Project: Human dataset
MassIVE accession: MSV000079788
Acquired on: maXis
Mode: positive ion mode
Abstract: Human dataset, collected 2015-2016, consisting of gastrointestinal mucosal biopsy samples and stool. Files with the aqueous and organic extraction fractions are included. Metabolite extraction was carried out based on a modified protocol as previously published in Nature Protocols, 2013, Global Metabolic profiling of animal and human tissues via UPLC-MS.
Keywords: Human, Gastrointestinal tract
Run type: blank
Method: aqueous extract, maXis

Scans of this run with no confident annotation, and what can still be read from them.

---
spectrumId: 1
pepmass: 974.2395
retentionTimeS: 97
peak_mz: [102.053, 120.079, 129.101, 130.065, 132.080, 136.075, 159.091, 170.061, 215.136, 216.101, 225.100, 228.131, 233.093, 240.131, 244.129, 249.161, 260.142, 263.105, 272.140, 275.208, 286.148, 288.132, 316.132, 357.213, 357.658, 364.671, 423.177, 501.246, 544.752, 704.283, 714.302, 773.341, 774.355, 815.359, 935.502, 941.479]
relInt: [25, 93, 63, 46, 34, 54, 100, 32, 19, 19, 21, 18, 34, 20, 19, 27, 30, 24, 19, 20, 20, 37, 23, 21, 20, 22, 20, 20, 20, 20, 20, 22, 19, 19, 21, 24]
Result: By mass alone: 132.080 C9H10N+, 130.065 C9H8N+, 102.053 C4H8NO2+. Possible markers: 130.065 (indole methylene). No formula scored well. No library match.

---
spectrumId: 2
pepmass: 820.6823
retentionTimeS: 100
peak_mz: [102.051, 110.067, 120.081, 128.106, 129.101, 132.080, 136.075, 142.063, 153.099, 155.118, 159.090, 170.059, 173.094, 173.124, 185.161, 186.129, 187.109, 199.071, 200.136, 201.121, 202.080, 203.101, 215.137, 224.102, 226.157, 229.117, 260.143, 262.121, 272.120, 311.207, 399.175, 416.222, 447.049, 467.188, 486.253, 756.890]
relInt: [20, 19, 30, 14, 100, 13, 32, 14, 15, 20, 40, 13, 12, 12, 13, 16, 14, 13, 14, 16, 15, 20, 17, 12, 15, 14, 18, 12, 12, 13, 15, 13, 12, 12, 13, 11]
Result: By mass alone: 155.118 C8H15N2O+, 132.080 C9H10N+, 120.081 C8H10N+. Possible markers: 120.081 (phenylalanine immonium). No formula scored well. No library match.

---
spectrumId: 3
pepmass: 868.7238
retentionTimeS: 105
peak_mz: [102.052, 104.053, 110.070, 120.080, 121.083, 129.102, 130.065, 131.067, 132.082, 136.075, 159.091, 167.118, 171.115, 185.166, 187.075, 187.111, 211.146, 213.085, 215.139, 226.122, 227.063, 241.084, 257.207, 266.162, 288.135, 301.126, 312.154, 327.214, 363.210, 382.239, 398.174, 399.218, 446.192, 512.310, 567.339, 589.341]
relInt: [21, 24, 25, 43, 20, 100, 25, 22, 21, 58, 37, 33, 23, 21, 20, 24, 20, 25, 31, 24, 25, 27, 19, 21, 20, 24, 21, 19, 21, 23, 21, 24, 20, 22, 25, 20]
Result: By mass alone: 159.091 C10H11N2+, 130.065 C9H8N+. Possible markers: 159.091 (tryptophan immonium), 130.065 (indole methylene). No formula scored well. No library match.

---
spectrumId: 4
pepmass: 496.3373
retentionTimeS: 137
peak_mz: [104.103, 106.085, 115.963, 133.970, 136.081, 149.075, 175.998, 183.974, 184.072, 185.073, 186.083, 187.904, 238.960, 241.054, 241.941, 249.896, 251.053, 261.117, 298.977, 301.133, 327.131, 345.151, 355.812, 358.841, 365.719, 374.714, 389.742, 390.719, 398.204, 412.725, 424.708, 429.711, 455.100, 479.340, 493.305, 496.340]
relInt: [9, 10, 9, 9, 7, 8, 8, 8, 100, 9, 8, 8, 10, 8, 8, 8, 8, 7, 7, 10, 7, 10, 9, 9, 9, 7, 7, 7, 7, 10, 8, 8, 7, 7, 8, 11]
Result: Tentative composition C24H51NO7P+. Likely class: Glycerophospholipids.
Peaks: 106.085 C4H12NO2+ | 184.072 C5H15NO4P+ | 496.340 C24H51NO7P+ precursor

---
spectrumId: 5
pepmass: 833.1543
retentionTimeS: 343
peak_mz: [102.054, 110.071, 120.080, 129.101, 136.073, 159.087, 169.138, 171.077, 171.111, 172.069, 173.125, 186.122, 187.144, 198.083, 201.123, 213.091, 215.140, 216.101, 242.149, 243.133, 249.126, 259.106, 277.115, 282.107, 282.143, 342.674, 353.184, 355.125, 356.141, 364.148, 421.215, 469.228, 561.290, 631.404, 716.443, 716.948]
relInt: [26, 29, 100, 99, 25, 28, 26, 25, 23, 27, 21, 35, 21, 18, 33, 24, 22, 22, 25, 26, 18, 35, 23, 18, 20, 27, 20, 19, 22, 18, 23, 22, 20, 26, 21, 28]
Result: By mass alone: 102.054 C4H8NO2+. No formula scored well. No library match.

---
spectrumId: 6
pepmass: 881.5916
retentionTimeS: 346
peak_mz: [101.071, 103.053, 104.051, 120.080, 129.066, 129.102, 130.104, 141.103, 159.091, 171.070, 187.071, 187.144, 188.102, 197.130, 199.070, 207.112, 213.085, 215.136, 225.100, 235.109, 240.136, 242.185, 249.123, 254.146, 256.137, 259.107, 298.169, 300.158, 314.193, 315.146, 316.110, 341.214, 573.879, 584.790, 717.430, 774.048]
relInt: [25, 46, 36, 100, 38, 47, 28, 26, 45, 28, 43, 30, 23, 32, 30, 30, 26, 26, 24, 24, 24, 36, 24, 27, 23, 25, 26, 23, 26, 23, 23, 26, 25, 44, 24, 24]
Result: By mass alone: 141.103 C7H13N2O+, 101.071 C4H9N2O+. No formula scored well. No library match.

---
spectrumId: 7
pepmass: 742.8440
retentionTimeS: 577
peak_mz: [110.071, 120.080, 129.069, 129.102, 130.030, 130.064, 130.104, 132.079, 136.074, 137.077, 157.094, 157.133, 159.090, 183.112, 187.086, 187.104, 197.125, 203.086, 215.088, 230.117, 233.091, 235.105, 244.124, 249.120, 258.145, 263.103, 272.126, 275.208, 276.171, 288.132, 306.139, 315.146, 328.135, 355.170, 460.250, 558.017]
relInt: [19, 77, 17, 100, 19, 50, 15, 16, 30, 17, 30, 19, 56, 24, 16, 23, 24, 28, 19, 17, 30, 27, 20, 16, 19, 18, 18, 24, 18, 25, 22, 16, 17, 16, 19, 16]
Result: By mass alone: 120.080 C8H10N+. Possible markers: 120.080 (phenylalanine immonium). No formula scored well. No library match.

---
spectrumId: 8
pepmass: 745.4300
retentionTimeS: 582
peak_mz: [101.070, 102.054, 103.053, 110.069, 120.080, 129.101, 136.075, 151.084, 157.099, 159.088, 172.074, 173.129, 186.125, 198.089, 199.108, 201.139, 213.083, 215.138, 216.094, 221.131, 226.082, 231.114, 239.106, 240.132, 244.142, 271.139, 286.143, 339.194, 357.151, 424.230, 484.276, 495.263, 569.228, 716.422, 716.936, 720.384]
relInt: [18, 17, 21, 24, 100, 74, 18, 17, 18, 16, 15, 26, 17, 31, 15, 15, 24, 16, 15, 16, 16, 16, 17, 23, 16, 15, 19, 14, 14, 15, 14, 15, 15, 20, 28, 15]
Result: By mass alone: 102.054 C4H8NO2+, 101.070 C4H9N2O+. No formula scored well. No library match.

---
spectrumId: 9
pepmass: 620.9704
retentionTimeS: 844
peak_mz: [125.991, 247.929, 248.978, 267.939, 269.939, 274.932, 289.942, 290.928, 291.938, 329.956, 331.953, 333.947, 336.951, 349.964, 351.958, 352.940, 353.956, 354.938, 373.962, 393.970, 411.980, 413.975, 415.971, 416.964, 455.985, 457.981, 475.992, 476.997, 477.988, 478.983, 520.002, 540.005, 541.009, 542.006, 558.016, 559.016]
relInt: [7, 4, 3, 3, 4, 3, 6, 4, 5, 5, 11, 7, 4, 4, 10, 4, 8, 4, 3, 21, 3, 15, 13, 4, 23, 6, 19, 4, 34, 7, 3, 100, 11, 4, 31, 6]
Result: Reads as inorganic or metal-containing ion.
